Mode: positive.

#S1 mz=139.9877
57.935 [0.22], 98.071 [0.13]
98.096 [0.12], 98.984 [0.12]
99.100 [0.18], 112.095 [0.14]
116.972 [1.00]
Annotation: Likely inorganic or metal-containing ion. Estimated probability 0.80. The spectrum may be mixed. Observed at 1240 s. CE 40.

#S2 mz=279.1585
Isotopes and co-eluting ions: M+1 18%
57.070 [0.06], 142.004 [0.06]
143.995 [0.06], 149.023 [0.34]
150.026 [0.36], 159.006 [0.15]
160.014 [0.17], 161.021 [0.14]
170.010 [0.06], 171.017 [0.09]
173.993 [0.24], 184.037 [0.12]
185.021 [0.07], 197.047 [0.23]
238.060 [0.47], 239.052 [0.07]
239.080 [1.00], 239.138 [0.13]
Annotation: Likely formula C16H22O4 ([M+H]+, ion C16H23O4+). Much of the strong signal is not assigned to this ion. Observed at 1240 s. CE 40.

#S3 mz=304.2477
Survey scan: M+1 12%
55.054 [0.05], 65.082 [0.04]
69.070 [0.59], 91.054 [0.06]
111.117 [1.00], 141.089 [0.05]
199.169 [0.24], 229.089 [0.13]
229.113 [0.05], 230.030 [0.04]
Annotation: Likely 2,2,4-Trimethyl-1,3-pentadienol diisobutyrate, CC(C)C(=O)OCC(C)(C)C(OC(=O)C(C)C)C(C)C or a close isomer (C16H30O4, [M+NH4]+). Likely class: Carboxylic acids and derivatives. Estimated probability 0.88. Observed at 1240 s. CE 40.
Peaks:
199.169 C12H23O2+
111.117 C8H15+
91.054 C7H7+
69.070 C5H9+
55.054 C4H7+
Candidates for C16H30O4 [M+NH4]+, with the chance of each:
2,2,4-Trimethyl-1,3-pentadienol diisobutyrate, CC(C)C(=O)OCC(C)(C)C(OC(=O)C(C)C)C(C)C (44%)
not listed (56%)

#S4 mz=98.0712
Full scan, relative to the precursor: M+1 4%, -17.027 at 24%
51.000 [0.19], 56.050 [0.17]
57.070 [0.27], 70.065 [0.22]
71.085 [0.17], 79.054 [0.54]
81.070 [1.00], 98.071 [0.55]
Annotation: Tentative composition C4H8N3+. Observed at 1241 s. CE 40.

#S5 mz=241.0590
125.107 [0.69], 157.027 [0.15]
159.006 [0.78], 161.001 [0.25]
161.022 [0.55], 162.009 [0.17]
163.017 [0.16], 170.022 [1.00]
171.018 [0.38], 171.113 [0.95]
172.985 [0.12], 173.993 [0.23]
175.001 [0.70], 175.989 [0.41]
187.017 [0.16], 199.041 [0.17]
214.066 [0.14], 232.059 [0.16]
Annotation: Unassigned. The spectrum may be mixed. Observed at 1241 s. CE 40.

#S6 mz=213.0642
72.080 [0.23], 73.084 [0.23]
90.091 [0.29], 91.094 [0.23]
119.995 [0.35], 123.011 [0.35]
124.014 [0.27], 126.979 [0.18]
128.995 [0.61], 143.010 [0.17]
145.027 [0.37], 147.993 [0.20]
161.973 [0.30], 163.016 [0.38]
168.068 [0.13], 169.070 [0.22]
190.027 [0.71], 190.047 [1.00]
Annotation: By mass alone: 90.091 C4H12NO+, 72.080 C4H10N+. The spectrum may be mixed. Observed at 1244 s. CE 40.

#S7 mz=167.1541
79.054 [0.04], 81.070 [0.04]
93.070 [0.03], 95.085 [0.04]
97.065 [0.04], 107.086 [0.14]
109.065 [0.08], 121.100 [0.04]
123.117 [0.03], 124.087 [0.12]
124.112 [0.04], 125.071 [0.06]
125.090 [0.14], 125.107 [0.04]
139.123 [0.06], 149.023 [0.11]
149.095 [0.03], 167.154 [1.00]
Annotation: Tentative composition C10H19N2+. The spectrum may be mixed. Observed at 1244 s. CE 40.

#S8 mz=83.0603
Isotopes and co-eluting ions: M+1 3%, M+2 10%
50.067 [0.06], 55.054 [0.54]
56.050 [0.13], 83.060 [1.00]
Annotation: Likely formula C4H6N2 ([M+H]+, ion C4H7N2+). Observed at 1245 s. CE 40.

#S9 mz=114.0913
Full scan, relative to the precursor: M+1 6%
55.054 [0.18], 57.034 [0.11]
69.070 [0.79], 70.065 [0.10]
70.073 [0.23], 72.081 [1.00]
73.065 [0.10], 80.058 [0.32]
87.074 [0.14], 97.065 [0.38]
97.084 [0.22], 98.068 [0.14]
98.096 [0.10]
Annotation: Likely formula C6H11NO ([M+H]+, ion C6H12NO+). Estimated probability 0.84. Observed at 1245 s. CE 40.
Peaks:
97.065 C6H9O+
73.065 C4H9O+
72.081 C4H10N+
70.065 C4H8N+
69.070 C5H9+
57.034 C3H5O+
55.054 C4H7+

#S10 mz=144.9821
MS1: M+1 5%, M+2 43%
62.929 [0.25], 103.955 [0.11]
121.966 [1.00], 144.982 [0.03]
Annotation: Likely inorganic or metal-containing ion. Estimated probability 0.80. Observed at 1246 s. CE 40.

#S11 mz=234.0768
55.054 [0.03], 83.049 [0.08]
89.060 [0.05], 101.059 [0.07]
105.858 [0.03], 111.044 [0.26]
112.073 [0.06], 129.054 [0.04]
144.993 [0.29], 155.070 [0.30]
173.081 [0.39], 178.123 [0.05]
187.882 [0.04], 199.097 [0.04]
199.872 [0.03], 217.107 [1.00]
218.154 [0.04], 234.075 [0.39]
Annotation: Tentative composition C7H17NNaO4S+. The spectrum may be mixed. Observed at 1246 s. CE 40.

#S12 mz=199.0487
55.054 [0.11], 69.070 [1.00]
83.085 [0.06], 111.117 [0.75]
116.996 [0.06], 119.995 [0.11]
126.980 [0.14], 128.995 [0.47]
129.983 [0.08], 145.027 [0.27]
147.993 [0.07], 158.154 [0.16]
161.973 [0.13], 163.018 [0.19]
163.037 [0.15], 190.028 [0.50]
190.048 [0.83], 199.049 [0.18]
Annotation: Not annotated. The spectrum may be mixed. Observed at 1247 s. CE 40.

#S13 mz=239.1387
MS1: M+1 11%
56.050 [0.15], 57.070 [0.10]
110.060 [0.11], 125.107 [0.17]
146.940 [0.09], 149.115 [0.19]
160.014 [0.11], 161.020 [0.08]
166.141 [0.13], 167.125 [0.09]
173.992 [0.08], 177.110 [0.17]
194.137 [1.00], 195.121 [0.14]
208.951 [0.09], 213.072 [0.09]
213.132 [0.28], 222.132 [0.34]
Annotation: By mass alone: 125.107 C7H13N2+, 110.060 C6H8NO+, 57.070 C4H9+, 56.050 C3H6N+. Observed at 1248 s. CE 40.

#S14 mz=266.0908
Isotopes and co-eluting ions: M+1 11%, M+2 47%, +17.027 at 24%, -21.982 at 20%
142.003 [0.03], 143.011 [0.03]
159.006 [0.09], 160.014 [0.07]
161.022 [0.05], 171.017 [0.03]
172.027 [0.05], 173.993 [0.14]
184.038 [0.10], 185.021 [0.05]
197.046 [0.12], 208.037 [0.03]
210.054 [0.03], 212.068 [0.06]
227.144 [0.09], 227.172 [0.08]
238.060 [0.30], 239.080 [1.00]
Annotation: Mass differences fit HCN to 239.080, C2H4 to 238.060. Observed at 1248 s. CE 40.

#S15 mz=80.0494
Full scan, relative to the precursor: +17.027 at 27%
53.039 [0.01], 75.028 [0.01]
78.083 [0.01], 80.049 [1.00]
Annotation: Ion formula C5H6N+; adduct and structure open. Observed at 1248 s. CE 40.

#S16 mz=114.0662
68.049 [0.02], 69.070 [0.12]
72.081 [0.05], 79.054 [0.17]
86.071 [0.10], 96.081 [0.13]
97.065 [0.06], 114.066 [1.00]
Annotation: Tentative composition C4H8N3O+. This spectrum alone may not be enough to confirm it. The spectrum may be mixed. Observed at 1249 s. CE 40.

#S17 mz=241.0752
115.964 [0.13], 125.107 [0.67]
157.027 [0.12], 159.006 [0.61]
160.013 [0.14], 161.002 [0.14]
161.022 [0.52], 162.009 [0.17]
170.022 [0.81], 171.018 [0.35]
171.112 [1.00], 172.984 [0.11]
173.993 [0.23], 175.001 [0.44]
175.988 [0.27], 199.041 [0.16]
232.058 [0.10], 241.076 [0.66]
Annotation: By mass alone: 125.107 C7H13N2+. The spectrum may be mixed. Observed at 1250 s. CE 40.

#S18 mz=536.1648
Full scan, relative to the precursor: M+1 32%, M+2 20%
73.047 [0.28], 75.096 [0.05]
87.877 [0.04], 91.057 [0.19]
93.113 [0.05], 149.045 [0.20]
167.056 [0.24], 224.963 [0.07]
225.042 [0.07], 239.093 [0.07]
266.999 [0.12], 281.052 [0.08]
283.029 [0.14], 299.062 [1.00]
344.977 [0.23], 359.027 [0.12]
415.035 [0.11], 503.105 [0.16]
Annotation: Likely siloxane background ion. Estimated probability 0.95. Observed at 1251 s. CE 40.

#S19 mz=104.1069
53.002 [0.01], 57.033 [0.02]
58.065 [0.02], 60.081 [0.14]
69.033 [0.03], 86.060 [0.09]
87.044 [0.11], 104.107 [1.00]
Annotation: C5H14NO, seen as [M]+; assigned to Choline, C[N+](C)(C)CCO. The spectrum may be mixed. Observed at 1251 s. CE 40.

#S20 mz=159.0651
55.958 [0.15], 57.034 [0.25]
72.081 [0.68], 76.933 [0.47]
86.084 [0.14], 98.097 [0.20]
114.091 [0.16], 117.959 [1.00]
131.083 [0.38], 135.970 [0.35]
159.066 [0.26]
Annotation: Tentative composition C7H11O4+. May be an in-source fragment. Much of the strong signal is not assigned to this ion. The spectrum may be mixed. Observed at 1251 s. CE 40.

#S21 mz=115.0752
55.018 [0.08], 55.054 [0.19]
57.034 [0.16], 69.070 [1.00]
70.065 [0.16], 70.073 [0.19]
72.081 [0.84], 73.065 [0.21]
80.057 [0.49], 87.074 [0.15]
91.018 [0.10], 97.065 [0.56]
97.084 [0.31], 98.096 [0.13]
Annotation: Mass differences fit H2O to 97.065, CH2O2 to 69.070. By mass alone: 97.065 C6H9O+, 73.065 C4H9O+, 70.065 C4H8N+, 69.070 C5H9+, 57.034 C3H5O+, 55.054 C4H7+, 55.018 C3H3O+. The spectrum may be mixed. Observed at 1252 s. CE 40.

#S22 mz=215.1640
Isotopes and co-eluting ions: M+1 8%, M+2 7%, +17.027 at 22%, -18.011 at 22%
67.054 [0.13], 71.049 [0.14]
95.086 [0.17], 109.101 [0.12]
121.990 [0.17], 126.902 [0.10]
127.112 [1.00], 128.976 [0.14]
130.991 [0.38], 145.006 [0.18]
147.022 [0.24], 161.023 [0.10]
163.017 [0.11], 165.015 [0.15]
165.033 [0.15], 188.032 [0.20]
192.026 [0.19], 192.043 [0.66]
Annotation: Tentative composition C12H23O3+. Much of the strong signal is not assigned to this ion. Observed at 1254 s. CE 40.

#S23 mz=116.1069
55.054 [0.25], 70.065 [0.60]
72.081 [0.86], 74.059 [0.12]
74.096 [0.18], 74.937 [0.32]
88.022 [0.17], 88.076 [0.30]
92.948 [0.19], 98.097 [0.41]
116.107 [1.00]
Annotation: Formula candidates: C6H14NO+ (score 0.92, explains 68%). If right, neutral C6H13NO, [M+H]+. If C6H14NO+: fragments: 98.097 C6H12N+, 88.076 C4H10NO+, 74.096 C4H12N+, 74.059 C3H8NO+, 72.081 C4H10N+, 70.065 C4H8N+, 55.054 C4H7+. Mass differences fit H2O to 98.097, C2H4 to 88.076, C2H6O to 70.065. The spectrum may be mixed. Observed at 1255 s. CE 40.

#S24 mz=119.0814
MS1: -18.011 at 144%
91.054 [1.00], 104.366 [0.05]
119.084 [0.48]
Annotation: Ion formula C4H11N2O2+; adduct and structure open. Another ion of the same compound would help confirm this. Much of the strong signal is not assigned to this ion. Observed at 1255 s. CE 40.

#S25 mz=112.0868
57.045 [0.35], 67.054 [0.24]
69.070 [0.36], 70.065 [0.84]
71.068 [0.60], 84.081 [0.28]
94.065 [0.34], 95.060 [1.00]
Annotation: Mass differences fit NH3 to 95.060. By mass alone: 95.060 C5H7N2+, 84.081 C5H10N+, 70.065 C4H8N+, 69.070 C5H9+, 67.054 C5H7+, 57.045 C2H5N2+. The spectrum may be mixed. Observed at 1256 s. CE 40.

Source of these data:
Acquired on: Thermo Q Exactive HF-X Orbitrap
Study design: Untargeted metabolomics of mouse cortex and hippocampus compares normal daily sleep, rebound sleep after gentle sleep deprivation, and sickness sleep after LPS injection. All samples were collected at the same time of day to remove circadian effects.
Method: data-dependent MS/MS, positive mode
Run type: pooled QC
This injection: material: Brain; chromatography: HILIC; SeQuant ZIC- pHILIC (150 x 2.1mm,5um)
Study: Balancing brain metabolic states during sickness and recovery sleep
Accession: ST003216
